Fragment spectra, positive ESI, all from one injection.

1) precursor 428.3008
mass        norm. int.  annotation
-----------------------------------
85.1014     0.181       C6H13+
87.0442     1.000       C4H7O2+
89.0598     0.065
93.0700     0.047       C7H9+
103.0391    0.473       C4H7O3+
105.0700    0.043       C8H9+
107.0856    0.035
109.0650    0.057       C7H9O+
121.0649    0.287       C8H9O+
133.0650    0.206       C9H9O+
135.0806    0.372       C9H11O+
147.0806    0.037
149.0963    0.136       C10H13O+
153.0912    0.263       C9H13O2+
159.0807    0.123       C11H11O+
161.0963    0.158       C11H13O+
165.0912    0.215       C10H13O2+
177.0912    0.097       C11H13O2+
179.1068    0.121       C11H15O2+
183.1019    0.070       C10H15O3+
221.1176    0.519       C13H17O3+
239.1281    0.156       C13H19O4+
285.1336    0.262       C14H21O6+
428.3051    0.033       C23H42NO6+ precursor
Annotation: Tentatively 2-[2-[2-[2-(4-nonylphenoxy)ethoxy]ethoxy]ethoxy]acetic acid, CCCCCCCCCc1ccc(OCCOCCOCCOCC(=O)O)cc1 or a related isomer (C23H38O6, [M+NH4]+). tR 641 s.
Candidates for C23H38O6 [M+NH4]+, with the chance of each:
2-[2-[2-[2-(4-nonylphenoxy)ethoxy]ethoxy]ethoxy]acetic acid, CCCCCCCCCc1ccc(OCCOCCOCCOCC(=O)O)cc1: 0.11
CCC(C)CCC(CC)c1ccc(OCCOCCOCCOCC(=O)O)cc1: 0.08
none of these: 0.81

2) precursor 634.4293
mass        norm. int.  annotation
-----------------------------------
83.0858     0.114       C6H11+
85.1014     0.566       C6H13+
87.0443     0.141       C4H7O2+
89.0599     1.000       C4H9O2+
91.0543     0.040       C7H7+
99.1169     0.051       C7H15+
107.0260    0.858       C4H8ClO+
117.0911    0.111       C6H13O2+
121.0649    0.225       C8H9O+
131.0704    0.046       C6H11O3+
133.0861    0.669
135.0805    0.143       C9H11O+
141.1639    0.050       C10H21+
147.0806    0.097       C10H11O+
149.0963    0.109       C10H13O+
151.0522    0.585       C6H12ClO2+
163.1119    0.077       C11H15O+
165.0913    0.108       C10H13O2+
177.1125    0.210       C8H17O4+
195.0785    0.317       C8H16ClO3+
209.1173    0.044       C12H17O3+
229.2165    0.047       C14H29O2+
239.1048    0.047       C10H20ClO4+
247.2061    0.058       C17H27O+
273.2445    0.042
291.2323    0.185       C19H31O2+
617.4233    0.054
634.4307    0.281       C30H65ClNO10+ precursor
Annotation: Tentatively CCCCCCCCCCOCCOCCOCCOCCOCCOCCOCCOCCOCCOCCCl or a related isomer (C30H61ClO10, [M+NH4]+). Likely class: Organooxygen compounds. tR 644 s.
Candidates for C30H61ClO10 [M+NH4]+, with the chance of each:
CCCCCCCCCCOCCOCCOCCOCCOCCOCCOCCOCCOCCOCCCl: 0.42
none of these: 0.58

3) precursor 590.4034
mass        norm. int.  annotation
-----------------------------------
83.0858     0.125       C6H11+
85.1014     0.581       C6H13+
87.0442     0.091       C4H7O2+
89.0599     0.841       C4H9O2+
91.0543     0.036
99.1169     0.058       C7H15+
107.0260    1.000       C4H8ClO+
117.0911    0.100       C6H13O2+
121.0650    0.158       C8H9O+
133.0861    0.549
135.0806    0.122       C9H11O+
141.1639    0.069       C10H21+
147.0806    0.072       C10H11O+
149.0963    0.084       C10H13O+
151.0523    0.659       C6H12ClO2+
163.1118    0.042       C11H15O+
165.0913    0.090       C10H13O2+
177.1124    0.185       C8H17O4+
195.0785    0.391       C8H16ClO3+
221.1384    0.035
229.2165    0.050       C14H29O2+
239.1046    0.059       C10H20ClO4+
247.2062    0.045       C17H27O+
273.2440    0.054
291.2322    0.151       C19H31O2+
433.2206    0.065       C18H38ClO9+
573.3955    0.055
590.4028    0.344       C28H61ClNO9+ precursor
Annotation: Tentatively CCCCCCCCCCOCCOCCOCCOCCOCCOCCOCCOCCOCCCl or a related isomer (C28H57ClO9, [M+NH4]+). tR 646 s.
Candidates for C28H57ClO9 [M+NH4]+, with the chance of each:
CCCCCCCCCCOCCOCCOCCOCCOCCOCCOCCOCCOCCCl: 0.64
none of these: 0.36

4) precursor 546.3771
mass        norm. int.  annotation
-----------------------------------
83.0858     0.122       C6H11+
85.1014     0.583       C6H13+
87.0443     0.062       C4H7O2+
89.0599     0.741       C4H9O2+
99.1170     0.062       C7H15+
107.0260    1.000       C4H8ClO+
117.0911    0.072       C6H13O2+
121.0650    0.146       C8H9O+
133.0861    0.482
135.0806    0.080       C9H11O+
141.1640    0.070       C10H21+
147.0806    0.047       C10H11O+
149.0964    0.067       C10H13O+
151.0523    0.687       C6H12ClO2+
165.0913    0.075       C10H13O2+
177.1125    0.164       C8H17O4+
195.0785    0.380       C8H16ClO3+
209.1175    0.032
229.2167    0.056       C14H29O2+
239.1050    0.052       C10H20ClO4+
273.2433    0.047       C16H33O3+
291.2322    0.083       C19H31O2+
389.1942    0.117       C16H34ClO8+
403.2332    0.041
529.3615    0.042
546.3754    0.314       C26H57ClNO8+ precursor
Annotation: Ion C26H57ClNO8+, likely [M+NH4]+ of C26H53ClO8; structure open. Likely class: Organooxygen compounds. tR 648 s.
Candidates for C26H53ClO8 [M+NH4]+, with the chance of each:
CCCCCCCCCCOCCOCCOCCOCCOCCOCCOCCOCCCl: 0.50
none of these: 0.50

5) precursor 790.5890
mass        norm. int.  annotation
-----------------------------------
83.0858     0.090       C6H11+
85.1014     0.150       C6H13+
87.0443     0.198       C4H7O2+
89.0599     1.000       C4H9O2+
97.1014     0.105       C7H13+
99.0808     0.035
101.0598    0.057       C5H9O2+
101.0963    0.091       C6H13O+
111.1171    0.072       C8H15+
113.1326    0.208       C8H17+
115.0756    0.040
117.0912    0.517       C6H13O2+
131.0707    0.062       C6H11O3+
133.0861    0.669
171.1744    0.109       C11H23O+
177.1125    0.229       C8H17O4+
221.1385    0.039
229.2166    0.095       C14H29O2+
233.1756    0.031
287.2589    0.035
371.2280    0.056       C16H35O9+
447.3471    0.037
790.5972    0.046       C39H84NO14+ precursor
Annotation: Ion C39H84NO14+, likely [M+NH4]+ of C39H80O14; structure open. tR 652 s.
Candidates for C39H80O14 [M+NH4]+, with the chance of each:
CCCCCCCCCCCCCOCCOCCOCCOCCOCCOCCOCCOCCOCCOCCOCCOCCOCCO: 0.45
CC(C)CCCCCCCCCCOCCOCCOCCOCCOCCOCCOCCOCCOCCOCCOCCOCCOCCO: 0.05
none of these: 0.50

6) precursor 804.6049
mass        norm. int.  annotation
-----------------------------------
83.0858     0.156       C6H11+
85.1014     0.037
87.0443     0.142       C4H7O2+
89.0599     0.669       C4H9O2+
97.0650     0.031
97.1014     0.255       C7H13+
99.0807     0.062       C6H11O+
101.0963    0.210       C6H13O+
111.1170    0.136       C8H15+
113.1327    0.463       C8H17+
115.0756    0.153       C6H11O2+
117.0912    1.000       C6H13O2+
119.1067    0.041       C6H15O2+
131.0707    0.036
133.0861    0.515
153.1641    0.049       C11H21+
159.1384    0.051       C9H19O2+
171.1746    0.245       C11H23O+
175.1332    0.100       C9H19O3+
177.1123    0.138       C8H17O4+
212.2015    0.033
229.2166    0.220       C14H29O2+
233.1752    0.074       C12H25O4+
287.2587    0.066       C17H35O3+
327.2017    0.134       C14H31O8+
385.2425    0.037
447.3477    0.040
804.6066    0.059       C40H86NO14+ precursor
Annotation: Ion C40H86NO14+, likely [M+NH4]+ of C40H82O14; structure open. tR 662 s.
Candidates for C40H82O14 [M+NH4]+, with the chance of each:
CCCCCCCCOCC(C)OCC(C)OCC(C)OCC(C)OCC(C)OCC(C)OCCOCCOCCOCCOCCOCCOCCO (in silico): 0.21
none of these: 0.79

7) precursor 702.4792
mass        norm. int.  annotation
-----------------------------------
107.0856    0.383       C8H11+
109.1013    0.111       C8H13+
121.0649    0.069       C8H9O+
121.1013    0.075       C9H13+
123.0805    0.136       C8H11O+
125.0962    1.000       C8H13O+
133.1012    0.070
137.0962    0.100       C9H13O+
139.1118    0.107       C9H15O+
149.0962    0.366       C10H13O+
161.0961    0.071       C11H13O+
167.1069    0.138       C10H15O2+
177.1273    0.078       C12H17O+
189.1275    0.094       C13H17O+
217.1225    0.086       C14H17O2+
235.1329    0.081       C14H19O3+
261.1852    0.252       C17H25O2+
267.1594    0.107       C15H23O4+
279.1957    0.304       C17H27O3+
301.2162    0.115       C20H29O2+
319.2270    0.188       C20H31O3+
403.2848    0.096
421.2952    0.282       C25H41O5+
425.3082    0.083
443.3166    0.170
461.3265    0.715
599.3950    0.084       C36H55O7+
617.4055    0.413       C36H57O8+ (CH11NO3 lost)
Annotation: Tentatively CCC1(C2OC(C3OC(O)(CO)C(C)CC3C)CC2C)CCC(C2(C)CCC3(CC(OC)C(C)C(C(C)C(OC)C(C)C(=O)O)O3)O2)O1 or a related isomer (C37H64O11, [M+NH4]+). Likely class: Fatty Acyls. tR 672 s.

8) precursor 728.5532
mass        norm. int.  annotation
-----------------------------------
81.0703     0.069       C6H9+
83.0858     0.135       C6H11+
85.1012     0.050       C6H13+
87.0441     0.048       C4H7O2+
89.0601     0.062       C4H9O2+
95.0857     0.084       C7H11+
97.1013     0.250       C7H13+
99.0809     0.100       C6H11O+
101.0963    0.267       C6H13O+
107.0858    0.062       C8H11+
109.1014    0.058       C8H13+
111.1171    0.144       C8H15+
113.1327    0.389       C8H17+
115.0757    0.110       C6H11O2+
117.0548    0.383       C5H9O3+
117.0912    1.000       C6H13O2+
119.0858    0.052       C9H11+
125.0963    0.066       C8H13O+
135.1175    0.049       C10H15+
153.1639    0.059       C11H21+
159.1021    0.057       C8H15O3+
171.1748    0.186       C11H23O+
173.1537    0.051       C10H21O2+
175.0969    0.072       C8H15O4+
175.1333    0.116       C9H19O3+
229.2169    0.158       C14H29O2+
233.1754    0.099       C12H25O4+
287.2584    0.092       C17H35O3+
Annotation: Ion C37H78NO12+, likely [M+NH4]+ of C37H74O12; structure open. tR 691 s.

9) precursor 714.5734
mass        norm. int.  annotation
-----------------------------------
81.0702     0.201       C6H9+
83.0859     0.215       C6H11+
85.1014     0.240       C6H13+
87.0445     0.098       C4H7O2+
89.0599     0.108
93.0702     0.167       C7H9+
95.0858     0.288       C7H11+
97.1014     0.237       C7H13+
99.0808     0.154       C6H11O+
101.0599    0.107       C5H9O2+
101.0963    0.298       C6H13O+
107.0857    0.151       C8H11+
109.0652    0.088       C7H9O+
109.1014    0.218       C8H13+
111.1170    0.130       C8H15+
113.1328    0.269       C8H17+
115.0757    0.164       C6H11O2+
117.0912    1.000       C6H13O2+
119.0859    0.172       C9H11+
125.0964    0.100       C8H13O+
133.1017    0.102
135.1169    0.125       C10H15+
145.1016    0.175       C11H13+
171.1747    0.130       C11H23O+
175.1334    0.196       C9H19O3+
229.2162    0.130       C14H29O2+
441.3234    0.107
551.5049    0.130       C35H67O4+
Annotation: Ion C37H80NO11+, likely [M+NH4]+ of C37H76O11; structure open. Likely class: Organooxygen compounds. tR 709 s.

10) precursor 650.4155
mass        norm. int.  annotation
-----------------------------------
85.1015     0.152       C6H13+
87.0443     0.042       C4H7O2+
89.0599     1.000       C4H9O2+
95.0857     0.039
97.1012     0.034
107.0856    0.038
117.0912    0.046       C6H13O2+
133.0861    0.590
177.1125    0.205       C8H17O4+
183.2113    0.043       C13H27+
221.1385    0.043       C10H21O5+
271.2638    0.054       C17H35O2+
283.1752    0.039
315.2902    0.054       C19H39O3+
371.2276    0.142       C16H35O9+
553.4319    0.331       C29H61O9+ (H3NO3S lost)
570.4581    0.157
Annotation: Tentatively CCCCCCCCCCCCCOCCOCCOCCOCCOCCOCCOCCOCCOS(=O)(=O)O or a related isomer (C29H60O12S, [M+NH4]+). Likely class: Organic sulfuric acids and derivatives. tR 721 s.
Candidates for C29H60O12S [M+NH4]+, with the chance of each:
CCCCCCCCCCCCCOCCOCCOCCOCCOCCOCCOCCOCCOS(=O)(=O)O: 0.40
none of these: 0.60

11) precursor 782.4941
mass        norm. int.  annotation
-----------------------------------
81.0703     0.038
83.0860     0.033
85.1014     0.110       C6H13+
87.0445     0.091       C4H7O2+
89.0599     1.000       C4H9O2+
95.0856     0.036
97.1016     0.035
107.0858    0.034
117.0910    0.083       C6H13O2+
125.0962    0.042       C8H13O+
130.0866    0.031
133.0862    0.529
177.1127    0.157       C8H17O4+
221.1391    0.035
271.2636    0.046       C17H35O2+
315.2902    0.044       C19H39O3+
503.3050    0.038
685.5093    0.138       C35H73O12+ (H3NO3S lost)
702.5367    0.170
Annotation: Tentatively CCCCCCCCCCCCCOCCOCCOCCOCCOCCOCCOCCOCCOCCOCCOCCOS(=O)(=O)O or a related isomer (C35H72O15S, [M+NH4]+). tR 721 s.
Candidates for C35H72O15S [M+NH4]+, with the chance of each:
CCCCCCCCCCCCCOCCOCCOCCOCCOCCOCCOCCOCCOCCOCCOCCOS(=O)(=O)O: 0.52
none of these: 0.48

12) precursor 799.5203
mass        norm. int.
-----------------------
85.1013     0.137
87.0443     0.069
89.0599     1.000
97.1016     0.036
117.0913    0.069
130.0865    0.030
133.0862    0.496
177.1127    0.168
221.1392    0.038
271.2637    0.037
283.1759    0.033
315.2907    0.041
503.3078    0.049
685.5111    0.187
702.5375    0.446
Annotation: Fragments with one fitting formula: 117.0913 C6H13O2+, 89.0599 C4H9O2+, 87.0443 C4H7O2+, 85.1013 C6H13+. tR 722 s.

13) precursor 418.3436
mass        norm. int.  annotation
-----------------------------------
75.0444     0.169       C3H7O2+
81.0702     0.128       C6H9+
83.0858     0.192       C6H11+
89.0599     0.085
95.0857     0.178       C7H11+
97.1013     0.143       C7H13+
109.1014    0.124       C8H13+
111.1170    0.089       C8H15+
123.1174    0.038
134.0715    1.000       C7H8N3+
148.0874    0.035
151.0970    0.048
227.2376    0.044       C15H31O+
253.2532    0.102       C17H33O+
418.3443    0.362       C25H44N3O2+ precursor
Annotation: Tentative composition C25H44N3O2+. tR 722 s.

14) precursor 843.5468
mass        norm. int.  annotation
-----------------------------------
85.1015     0.137       C6H13+
87.0445     0.103       C4H7O2+
89.0599     1.000       C4H9O2+
97.1014     0.031
99.1169     0.034
117.0915    0.066       C6H13O2+
133.0862    0.517
177.1128    0.158       C8H17O4+
271.2638    0.057       C17H35O2+
315.2906    0.041       C19H39O3+
547.3362    0.041
729.5344    0.174
746.5642    0.526
Annotation: Tentative composition C37H83N2O16S+. This ion alone may not settle the call. tR 724 s.

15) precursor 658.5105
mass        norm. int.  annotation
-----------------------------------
81.0701     0.066       C6H9+
83.0857     0.058       C6H11+
85.1013     0.175       C6H13+
87.0443     0.084       C4H7O2+
89.0599     1.000       C4H9O2+
93.0701     0.048       C7H9+
95.0858     0.070       C7H11+
97.1013     0.043       C7H13+
101.0599    0.044       C5H9O2+
105.0702    0.044       C8H9+
107.0857    0.056       C8H11+
109.1015    0.072       C8H13+
111.0805    0.034
111.1170    0.053       C8H15+
117.0914    0.075       C6H13O2+
121.1012    0.072       C9H13+
123.1170    0.037
125.0963    0.033
131.0703    0.053       C6H11O3+
133.0861    0.526
135.1171    0.054       C10H15+
147.1173    0.039
159.1173    0.037
177.1126    0.211       C8H17O4+
271.2635    0.035
279.2324    0.074       C18H31O2+
315.2881    0.049
641.4812    0.048
Annotation: Tentative composition C33H72NO11+. tR 725 s.
Candidates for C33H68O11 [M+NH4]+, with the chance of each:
C13-Alcohol-10-ethoxylate, CCCCCCCCCCCCCOCCOCCOCCOCCOCCOCCOCCOCCOCCOCCO: 0.25
CC(C)CCCCCCCCCCOCCOCCOCCOCCOCCOCCOCCOCCOCCOCCO: 0.03
none of these: 0.72

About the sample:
Source given for the study: environmental samples
Acquired on: Q Exactive
Material: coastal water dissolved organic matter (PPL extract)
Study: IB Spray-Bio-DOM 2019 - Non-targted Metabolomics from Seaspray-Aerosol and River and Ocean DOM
